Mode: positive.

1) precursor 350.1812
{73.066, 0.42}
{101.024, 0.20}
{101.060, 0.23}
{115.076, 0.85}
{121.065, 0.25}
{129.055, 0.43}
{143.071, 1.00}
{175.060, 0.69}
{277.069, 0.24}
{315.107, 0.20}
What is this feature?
Best ion formula, uncertain: C15H28NO8+. Confidence 0.75. RT 305 s.
Peak assignments: 175.060 = C7H11O5+ | 129.055 = C6H9O3+ | 121.065 = C8H9O+ | 115.076 = C6H11O2+ | 101.060 = C5H9O2+ | 101.024 = C4H5O3+ | 73.066 = C4H9O+

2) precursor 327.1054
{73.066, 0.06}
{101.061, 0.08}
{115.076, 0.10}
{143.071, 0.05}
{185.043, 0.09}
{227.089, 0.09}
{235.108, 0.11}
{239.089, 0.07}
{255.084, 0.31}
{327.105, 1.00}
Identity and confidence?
Low-mass fragments fit 101.061 C5H9O2+, 73.066 C4H9O+. RT 305 s.

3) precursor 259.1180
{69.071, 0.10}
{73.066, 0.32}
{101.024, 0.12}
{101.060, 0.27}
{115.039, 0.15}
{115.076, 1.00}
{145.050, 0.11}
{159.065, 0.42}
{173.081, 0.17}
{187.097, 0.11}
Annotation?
Best ion formula, uncertain: C12H19O6+. Another ion of the same compound would help confirm this. Confidence 0.82. RT 305 s.
Peak assignments: 187.097 = C9H15O4+ (C3H4O2 lost) | 173.081 = C8H13O4+ (C4H6O2 lost) | 159.065 = C7H11O4+ | 145.050 = C6H9O4+ | 115.076 = C6H11O2+ | 115.039 = C5H7O3+ | 101.060 = C5H9O2+ | 101.024 = C4H5O3+ | 73.066 = C4H9O+ | 69.071 = C5H9+

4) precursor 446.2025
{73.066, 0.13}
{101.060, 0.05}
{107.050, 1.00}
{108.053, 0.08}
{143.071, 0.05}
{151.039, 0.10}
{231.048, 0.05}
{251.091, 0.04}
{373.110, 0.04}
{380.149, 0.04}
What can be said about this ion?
Low-mass fragments fit 73.066 C4H9O+. RT 305 s.

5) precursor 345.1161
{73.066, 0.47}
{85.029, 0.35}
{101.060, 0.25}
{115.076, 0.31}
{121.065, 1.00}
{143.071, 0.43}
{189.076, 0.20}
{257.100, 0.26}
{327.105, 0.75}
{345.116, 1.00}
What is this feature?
Low-mass fragments fit 101.060 C5H9O2+, 85.029 C4H5O2+, 73.066 C4H9O+. RT 306 s.

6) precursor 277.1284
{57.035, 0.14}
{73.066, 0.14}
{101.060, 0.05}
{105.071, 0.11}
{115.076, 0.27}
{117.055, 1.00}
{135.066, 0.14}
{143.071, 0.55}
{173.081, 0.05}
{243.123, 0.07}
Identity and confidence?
C12H21O7+; most likely C12H20O7 as [M+H]+. No structure assigned. Confidence 0.87. RT 306 s.
Peak assignments: 173.081 = C8H13O4+ | 135.066 = C5H11O4+ | 117.055 = C5H9O3+ | 115.076 = C6H11O2+ | 105.071 = C8H9+ | 101.060 = C5H9O2+ | 73.066 = C4H9O+ | 57.035 = C3H5O+

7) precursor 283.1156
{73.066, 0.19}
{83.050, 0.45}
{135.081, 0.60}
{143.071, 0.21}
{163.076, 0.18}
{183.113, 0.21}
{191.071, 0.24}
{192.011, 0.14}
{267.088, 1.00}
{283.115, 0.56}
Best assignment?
Formula candidates: C14H19O6+ 0.10. Low-mass fragments fit 83.050 C5H7O+, 73.066 C4H9O+. RT 305 s.

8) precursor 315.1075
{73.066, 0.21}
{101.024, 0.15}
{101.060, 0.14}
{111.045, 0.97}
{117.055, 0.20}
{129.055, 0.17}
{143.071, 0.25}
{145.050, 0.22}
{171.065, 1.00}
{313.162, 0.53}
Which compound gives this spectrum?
Best ion formula, uncertain: C14H19O8+. Confidence 0.59. RT 306 s.
Peak assignments: 171.065 = C8H11O4+ | 145.050 = C6H9O4+ | 129.055 = C6H9O3+ | 117.055 = C5H9O3+ | 111.045 = C6H7O2+ | 101.060 = C5H9O2+ | 101.024 = C4H5O3+ | 73.066 = C4H9O+

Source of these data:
Sample origin: Fusarium fujikuroi
Acquired on: Q Exactive
Material: culture extract
Medium: high-nitrogen ICI medium (60 mM NH4NO3)
Treatment: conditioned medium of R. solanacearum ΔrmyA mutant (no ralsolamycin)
Project: Fusarium
